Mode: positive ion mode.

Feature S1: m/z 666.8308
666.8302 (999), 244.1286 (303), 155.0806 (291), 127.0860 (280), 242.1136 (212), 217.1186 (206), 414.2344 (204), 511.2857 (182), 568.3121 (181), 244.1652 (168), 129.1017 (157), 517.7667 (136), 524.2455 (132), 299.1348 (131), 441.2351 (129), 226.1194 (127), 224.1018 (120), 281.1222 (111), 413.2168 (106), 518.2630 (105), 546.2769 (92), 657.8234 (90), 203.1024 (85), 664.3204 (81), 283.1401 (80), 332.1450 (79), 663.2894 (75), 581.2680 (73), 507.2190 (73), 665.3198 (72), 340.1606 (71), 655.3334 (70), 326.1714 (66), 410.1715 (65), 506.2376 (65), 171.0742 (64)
Low-mass fragments fit 155.0806 C7H11N2O2+, 129.1017 C6H13N2O+, 127.0860 C6H11N2O+. Formula: undetermined. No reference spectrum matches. It comes off at 214 s.

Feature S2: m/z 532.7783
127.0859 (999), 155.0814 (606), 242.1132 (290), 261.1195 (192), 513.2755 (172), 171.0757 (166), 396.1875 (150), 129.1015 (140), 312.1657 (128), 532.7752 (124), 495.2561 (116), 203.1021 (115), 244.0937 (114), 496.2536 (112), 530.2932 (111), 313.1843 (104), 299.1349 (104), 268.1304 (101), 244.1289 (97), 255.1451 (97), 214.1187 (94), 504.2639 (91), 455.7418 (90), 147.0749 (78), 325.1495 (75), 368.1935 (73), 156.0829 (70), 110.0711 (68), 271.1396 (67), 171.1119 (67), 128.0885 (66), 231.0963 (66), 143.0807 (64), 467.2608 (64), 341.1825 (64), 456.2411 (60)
Low-mass fragments fit 171.0757 C7H11N2O3+, 143.0807 C6H11N2O2+, 129.1015 C6H13N2O+, 127.0859 C6H11N2O+. Formula: undetermined. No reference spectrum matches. It comes off at 214 s.

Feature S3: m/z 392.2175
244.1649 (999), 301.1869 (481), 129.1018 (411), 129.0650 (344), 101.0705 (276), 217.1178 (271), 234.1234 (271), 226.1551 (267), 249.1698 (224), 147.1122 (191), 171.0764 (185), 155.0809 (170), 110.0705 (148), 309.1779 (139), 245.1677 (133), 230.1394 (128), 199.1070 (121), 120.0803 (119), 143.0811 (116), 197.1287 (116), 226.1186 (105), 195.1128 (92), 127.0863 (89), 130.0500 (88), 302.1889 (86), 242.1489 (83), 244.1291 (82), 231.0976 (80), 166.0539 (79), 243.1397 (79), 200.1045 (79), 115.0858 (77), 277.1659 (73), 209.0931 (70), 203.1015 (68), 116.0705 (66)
Low-mass fragments fit 155.0809 C7H11N2O2+, 147.1122 C6H15N2O2+, 143.0811 C6H11N2O2+, 130.0500 C5H8NO3+, 129.1018 C6H13N2O+, 129.0650 C5H9N2O2+, 127.0863 C6H11N2O+, 120.0803 C8H10N+, 116.0705 C5H10NO2+, 115.0858 C5H11N2O+, 110.0705 C5H8N3+, 101.0705 C4H9N2O+. Formula candidates: C20H30N3O5+, score 0.43. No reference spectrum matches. It comes off at 215 s.

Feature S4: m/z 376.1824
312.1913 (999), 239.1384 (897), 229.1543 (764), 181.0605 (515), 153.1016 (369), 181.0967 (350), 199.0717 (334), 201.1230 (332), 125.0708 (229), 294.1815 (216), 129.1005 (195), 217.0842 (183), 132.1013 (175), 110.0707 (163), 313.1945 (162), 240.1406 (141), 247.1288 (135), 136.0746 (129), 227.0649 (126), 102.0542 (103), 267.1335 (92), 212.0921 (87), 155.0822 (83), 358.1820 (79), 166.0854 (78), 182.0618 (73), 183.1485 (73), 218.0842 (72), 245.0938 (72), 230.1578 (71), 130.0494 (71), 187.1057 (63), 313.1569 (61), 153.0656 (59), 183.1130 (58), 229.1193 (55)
Low-mass fragments fit 153.1016 C8H13N2O+, 153.0656 C7H9N2O2+, 132.1013 C6H14NO2+, 130.0494 C5H8NO3+, 125.0708 C6H9N2O+, 110.0707 C5H8N3+, 102.0542 C4H8NO2+. Often a marker: 110.0707 (histidine immonium); isomers are possible. Formula: undetermined. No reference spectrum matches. It comes off at 215 s.

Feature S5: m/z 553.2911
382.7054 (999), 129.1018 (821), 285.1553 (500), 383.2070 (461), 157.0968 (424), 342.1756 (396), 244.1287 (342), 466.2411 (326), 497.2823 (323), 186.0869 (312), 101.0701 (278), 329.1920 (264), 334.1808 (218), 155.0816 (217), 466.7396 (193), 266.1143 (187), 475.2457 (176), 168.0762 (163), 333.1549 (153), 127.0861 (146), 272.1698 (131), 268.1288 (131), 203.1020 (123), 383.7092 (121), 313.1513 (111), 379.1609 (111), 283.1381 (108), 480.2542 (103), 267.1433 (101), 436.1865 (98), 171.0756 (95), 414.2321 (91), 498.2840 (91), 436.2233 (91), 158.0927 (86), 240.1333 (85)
Low-mass fragments fit 171.0756 C7H11N2O3+, 157.0968 C7H13N2O2+, 129.1018 C6H13N2O+, 127.0861 C6H11N2O+, 101.0701 C4H9N2O+. Formula: undetermined. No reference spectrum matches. It comes off at 217 s.

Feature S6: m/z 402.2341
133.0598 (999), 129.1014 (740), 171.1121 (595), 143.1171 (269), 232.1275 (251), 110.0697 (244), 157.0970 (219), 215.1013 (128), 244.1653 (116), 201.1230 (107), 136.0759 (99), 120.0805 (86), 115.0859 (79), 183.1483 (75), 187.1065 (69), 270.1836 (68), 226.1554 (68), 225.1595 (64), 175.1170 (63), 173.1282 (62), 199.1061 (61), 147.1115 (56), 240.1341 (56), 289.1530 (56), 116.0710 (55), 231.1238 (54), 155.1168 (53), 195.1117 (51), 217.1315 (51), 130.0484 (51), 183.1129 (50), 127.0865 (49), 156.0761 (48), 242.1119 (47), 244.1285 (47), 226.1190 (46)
Ion C17H32N5O6+, likely [M+H]+ of C17H31N5O6; structure open. It comes off at 218 s.
Assigned peaks: m/z 289.1530 C16H21N2O3+ | m/z 244.1653 C11H22N3O3+ | m/z 244.1285 C10H18N3O4+ | m/z 242.1119 C10H16N3O4+ | m/z 240.1341 C11H18N3O3+ | m/z 232.1275 C9H18N3O4+ | m/z 225.1595 C12H21N2O2+ | m/z 215.1013 C9H15N2O4+ | m/z 201.1230 C9H17N2O3+ | m/z 199.1061 C9H15N2O3+ | m/z 195.1117 C10H15N2O2+ | m/z 187.1065 C8H15N2O3+ | m/z 183.1483 C10H19N2O+ | m/z 183.1129 C9H15N2O2+ | m/z 173.1282 C8H17N2O2+ | m/z 171.1121 C8H15N2O2+ | m/z 157.0970 C7H13N2O2+ | m/z 156.0761 C6H10N3O2+ | m/z 155.1168 C8H15N2O+ | m/z 147.1115 C6H15N2O2+ | m/z 143.1171 C7H15N2O+ | m/z 136.0759 C8H10NO+ | m/z 133.0598 C4H9N2O3+ | m/z 130.0484 C5H8NO3+ | m/z 129.1014 C6H13N2O+ | m/z 127.0865 C6H11N2O+ | m/z 120.0805 C8H10N+ | m/z 116.0710 C5H10NO2+ | m/z 115.0859 C5H11N2O+

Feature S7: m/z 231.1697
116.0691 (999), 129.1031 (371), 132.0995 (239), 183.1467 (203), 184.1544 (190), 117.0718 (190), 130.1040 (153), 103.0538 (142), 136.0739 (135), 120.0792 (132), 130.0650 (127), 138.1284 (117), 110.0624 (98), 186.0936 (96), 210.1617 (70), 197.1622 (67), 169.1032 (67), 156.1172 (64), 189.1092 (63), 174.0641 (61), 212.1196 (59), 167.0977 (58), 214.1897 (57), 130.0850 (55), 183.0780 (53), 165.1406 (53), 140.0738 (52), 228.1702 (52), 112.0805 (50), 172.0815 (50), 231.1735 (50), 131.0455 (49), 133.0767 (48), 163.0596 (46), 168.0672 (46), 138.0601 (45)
Tentative composition C11H23N2O3+. It comes off at 219 s.

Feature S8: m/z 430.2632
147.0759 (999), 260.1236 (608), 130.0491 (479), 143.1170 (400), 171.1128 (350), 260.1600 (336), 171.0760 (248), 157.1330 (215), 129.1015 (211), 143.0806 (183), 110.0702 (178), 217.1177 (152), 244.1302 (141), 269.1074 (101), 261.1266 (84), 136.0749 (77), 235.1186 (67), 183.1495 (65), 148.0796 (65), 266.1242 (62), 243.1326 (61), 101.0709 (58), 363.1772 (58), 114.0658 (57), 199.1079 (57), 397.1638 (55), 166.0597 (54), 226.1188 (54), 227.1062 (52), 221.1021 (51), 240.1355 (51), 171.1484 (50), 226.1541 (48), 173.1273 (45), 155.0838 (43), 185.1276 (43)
Low-mass fragments fit 171.0760 C7H11N2O3+, 157.1330 C8H17N2O+, 147.0759 C5H11N2O3+, 143.1170 C7H15N2O+, 143.0806 C6H11N2O2+, 136.0749 C8H10NO+, 130.0491 C5H8NO3+, 129.1015 C6H13N2O+, 114.0658 C4H8N3O+, 110.0702 C5H8N3+, 101.0709 C4H9N2O+. Often a marker: 110.0702 (histidine immonium); isomers are possible. Formula: undetermined. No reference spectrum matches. It comes off at 220 s.

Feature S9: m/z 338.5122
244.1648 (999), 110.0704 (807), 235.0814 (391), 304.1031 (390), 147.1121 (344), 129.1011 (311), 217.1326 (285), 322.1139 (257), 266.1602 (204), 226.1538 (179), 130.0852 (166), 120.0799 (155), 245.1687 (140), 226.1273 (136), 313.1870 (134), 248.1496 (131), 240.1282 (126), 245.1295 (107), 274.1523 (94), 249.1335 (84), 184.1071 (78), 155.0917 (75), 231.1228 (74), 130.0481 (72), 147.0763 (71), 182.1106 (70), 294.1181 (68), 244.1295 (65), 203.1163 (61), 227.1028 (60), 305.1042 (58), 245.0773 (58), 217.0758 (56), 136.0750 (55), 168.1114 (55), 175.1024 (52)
Low-mass fragments fit 136.0750 C8H10NO+, 120.0799 C8H10N+, 110.0704 C5H8N3+. Often a marker: 120.0799 (phenylalanine immonium), 110.0704 (histidine immonium); isomers are possible. Formula: undetermined. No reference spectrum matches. It comes off at 221 s.

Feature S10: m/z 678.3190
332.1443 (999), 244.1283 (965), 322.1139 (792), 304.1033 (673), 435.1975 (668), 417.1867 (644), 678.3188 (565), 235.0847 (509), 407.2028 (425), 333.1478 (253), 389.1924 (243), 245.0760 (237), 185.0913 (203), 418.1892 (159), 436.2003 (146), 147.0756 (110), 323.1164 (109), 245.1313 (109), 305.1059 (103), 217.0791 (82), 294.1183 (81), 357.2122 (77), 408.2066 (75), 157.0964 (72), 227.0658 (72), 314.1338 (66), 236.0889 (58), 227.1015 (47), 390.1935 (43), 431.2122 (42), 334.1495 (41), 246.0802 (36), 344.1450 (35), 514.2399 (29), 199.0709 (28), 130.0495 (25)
Tentative composition C29H44N9O10+. It comes off at 221 s.
Assigned peaks: m/z 678.3188 precursor | m/z 235.0847 C15H11N2O+ | m/z 227.1015 C10H15N2O4+ | m/z 185.0913 C8H13N2O3+ | m/z 157.0964 C7H13N2O2+ | m/z 147.0756 C5H11N2O3+

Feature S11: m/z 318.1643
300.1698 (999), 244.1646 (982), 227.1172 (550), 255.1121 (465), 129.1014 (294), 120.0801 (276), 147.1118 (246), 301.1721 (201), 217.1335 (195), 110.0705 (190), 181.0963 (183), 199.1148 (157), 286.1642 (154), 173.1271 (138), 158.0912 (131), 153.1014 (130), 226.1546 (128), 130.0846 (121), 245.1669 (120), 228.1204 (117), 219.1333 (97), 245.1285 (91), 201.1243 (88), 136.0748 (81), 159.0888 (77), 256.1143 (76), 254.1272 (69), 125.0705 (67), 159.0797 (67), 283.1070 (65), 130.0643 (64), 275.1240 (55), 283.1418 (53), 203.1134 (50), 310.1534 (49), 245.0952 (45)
Low-mass fragments fit 158.0912 C6H12N3O2+, 153.1014 C8H13N2O+, 147.1118 C6H15N2O2+, 136.0748 C8H10NO+, 130.0643 C9H8N+, 125.0705 C6H9N2O+, 120.0801 C8H10N+, 110.0705 C5H8N3+. Often a marker: 120.0801 (phenylalanine immonium), 110.0705 (histidine immonium); isomers are possible. Formula: undetermined. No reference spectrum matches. It comes off at 221 s.

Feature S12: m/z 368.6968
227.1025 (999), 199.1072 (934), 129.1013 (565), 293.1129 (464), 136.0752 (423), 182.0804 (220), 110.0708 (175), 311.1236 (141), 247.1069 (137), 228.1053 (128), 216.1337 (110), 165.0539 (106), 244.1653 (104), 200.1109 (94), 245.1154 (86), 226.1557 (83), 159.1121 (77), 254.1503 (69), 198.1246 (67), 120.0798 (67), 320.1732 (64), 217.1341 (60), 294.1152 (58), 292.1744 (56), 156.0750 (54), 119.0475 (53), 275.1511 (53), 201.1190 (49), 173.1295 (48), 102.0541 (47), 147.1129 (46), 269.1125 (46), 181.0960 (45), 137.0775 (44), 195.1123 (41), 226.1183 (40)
Low-mass fragments fit 159.1121 C7H15N2O2+, 136.0752 C8H10NO+, 120.0798 C8H10N+, 110.0708 C5H8N3+. Often a marker: 136.0752 (tyrosine immonium), 110.0708 (histidine immonium); isomers are possible. Formula: undetermined. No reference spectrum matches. It comes off at 221 s.

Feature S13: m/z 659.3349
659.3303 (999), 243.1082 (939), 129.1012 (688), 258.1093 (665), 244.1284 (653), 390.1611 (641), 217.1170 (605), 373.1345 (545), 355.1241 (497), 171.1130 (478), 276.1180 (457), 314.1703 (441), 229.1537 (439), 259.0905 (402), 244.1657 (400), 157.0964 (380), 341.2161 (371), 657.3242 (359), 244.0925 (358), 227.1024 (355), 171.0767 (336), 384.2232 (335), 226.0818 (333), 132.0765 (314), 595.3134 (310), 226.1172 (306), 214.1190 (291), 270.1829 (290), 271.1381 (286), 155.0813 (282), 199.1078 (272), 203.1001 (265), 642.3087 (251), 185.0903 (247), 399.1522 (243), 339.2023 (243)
Ion C27H47N8O11+, likely [M+H]+ of C27H46N8O11; structure open. A better scan would help confirm this. It comes off at 225 s.
Structure candidates for C27H46N8O11 [M+H]+, most likely first: CCC(C)C(N)C(=O)NCC(=O)NC(C(=O)NC(CC(N)=O)C(=O)NC(CCC(N)=O)C(=O)NC(CCC(=O)O)C(=O)O)C(C)C (in silico): 13% | something else: 87%
Assigned peaks: m/z 642.3087 C27H44N7O11+ | m/z 595.3134 C23H45N7O11+• | m/z 399.1522 C18H25NO9+• | m/z 390.1611 C14H24N5O8+ | m/z 384.2232 C17H30N5O5+ | m/z 373.1345 C14H21N4O8+ | m/z 259.0905 C10H15N2O6+ | m/z 258.1093 C11H12N7O+ | m/z 229.1537 C11H21N2O3+ | m/z 226.1172 C10H16N3O3+ | m/z 217.1170 C9H17N2O4+ | m/z 199.1078 C9H15N2O3+ | m/z 185.0903 C8H13N2O3+ | m/z 171.1130 C8H15N2O2+ | m/z 157.0964 C7H13N2O2+ | m/z 155.0813 C7H11N2O2+ | m/z 132.0765 C4H10N3O2+ | m/z 129.1012 C6H13N2O+

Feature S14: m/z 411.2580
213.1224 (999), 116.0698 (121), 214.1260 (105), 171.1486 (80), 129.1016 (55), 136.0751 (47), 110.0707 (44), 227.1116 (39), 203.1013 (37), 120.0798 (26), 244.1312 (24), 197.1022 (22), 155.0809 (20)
[M+H]+ of C20H34N4O5; a weak lead is CC(C)C(N)C(=O)NC(C(=O)N1CCCC1C(=O)N1CCCC1C(=O)O)C(C)C or something close to it. Class: Polypeptides. It comes off at 226 s.
Structure candidates for C20H34N4O5 [M+H]+, most likely first: CC(C)C(N)C(=O)NC(C(=O)N1CCCC1C(=O)N1CCCC1C(=O)O)C(C)C: 62% | something else: 38%
Assigned peaks: m/z 213.1224 C10H17N2O3+ | m/z 171.1486 C9H19N2O+ | m/z 136.0751 C8H10NO+ | m/z 129.1016 C6H13N2O+ | m/z 116.0698 C5H10NO2+ | m/z 110.0707 C5H8N3+

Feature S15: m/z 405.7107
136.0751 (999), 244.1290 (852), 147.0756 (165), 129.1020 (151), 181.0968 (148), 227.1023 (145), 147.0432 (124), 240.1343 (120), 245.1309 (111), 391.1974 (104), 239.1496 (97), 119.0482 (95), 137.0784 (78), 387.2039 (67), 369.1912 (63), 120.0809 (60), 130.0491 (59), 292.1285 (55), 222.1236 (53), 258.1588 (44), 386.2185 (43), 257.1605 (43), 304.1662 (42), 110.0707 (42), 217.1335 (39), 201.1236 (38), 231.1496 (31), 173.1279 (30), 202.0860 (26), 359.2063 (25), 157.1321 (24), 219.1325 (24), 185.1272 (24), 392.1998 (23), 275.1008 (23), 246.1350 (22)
Low-mass fragments fit 147.0756 C5H11N2O3+, 136.0751 C8H10NO+, 130.0491 C5H8NO3+, 129.1020 C6H13N2O+, 120.0809 C8H10N+. Often a marker: 136.0751 (tyrosine immonium); isomers are possible. Formula: undetermined. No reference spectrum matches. It comes off at 226 s.

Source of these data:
Species: Cutibacterium acnes
Instrument: maXis
This injection: strain: KPA171202; treatment: monoculture; time: day 6; material: culture supernatant; medium: BHI broth, anaerobic; extract: methanol-water (4:1)
Data set: C.acnes and S.aureus BHI coculture
MassIVE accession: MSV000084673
